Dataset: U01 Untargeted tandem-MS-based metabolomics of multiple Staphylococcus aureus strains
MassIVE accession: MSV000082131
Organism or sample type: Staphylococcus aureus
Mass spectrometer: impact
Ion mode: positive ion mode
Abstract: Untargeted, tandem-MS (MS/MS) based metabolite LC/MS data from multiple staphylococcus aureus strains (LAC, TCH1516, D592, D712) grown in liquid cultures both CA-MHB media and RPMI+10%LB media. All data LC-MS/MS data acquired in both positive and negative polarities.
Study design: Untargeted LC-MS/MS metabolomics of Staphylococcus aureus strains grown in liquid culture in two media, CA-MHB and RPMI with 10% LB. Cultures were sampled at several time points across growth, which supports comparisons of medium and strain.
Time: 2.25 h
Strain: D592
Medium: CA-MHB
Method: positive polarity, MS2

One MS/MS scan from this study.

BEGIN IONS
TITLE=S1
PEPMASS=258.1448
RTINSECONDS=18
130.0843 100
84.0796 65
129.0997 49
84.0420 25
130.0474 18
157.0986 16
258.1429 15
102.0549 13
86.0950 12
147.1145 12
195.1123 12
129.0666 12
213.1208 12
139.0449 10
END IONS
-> Composition C11H20N3O4+; not identified further. This scan alone may not settle the call. (p = 0.96).
Structure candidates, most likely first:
H-Glu-Lys-OH, NCCCCC(NC(=O)C(N)CCC(=O)O)C(=O)O as [M+H-H2O]+ (0.07)
PyroGlu-Lys, NCCCCC(NC(=O)C1CCC(=O)N1)C(=O)O as [M+H]+ (0.07)
something else (0.86)
Peak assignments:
84.0796 C5H10N+
86.0950 C5H12N+
102.0549 C4H8NO2+
129.0666 C5H9N2O2+
130.0843 C6H12NO2+
195.1123 C10H15N2O2+ (loss of CH5NO2)
213.1208 C10H17N2O3+ (loss of CH3NO)
258.1429 C11H20N3O4+ precursor
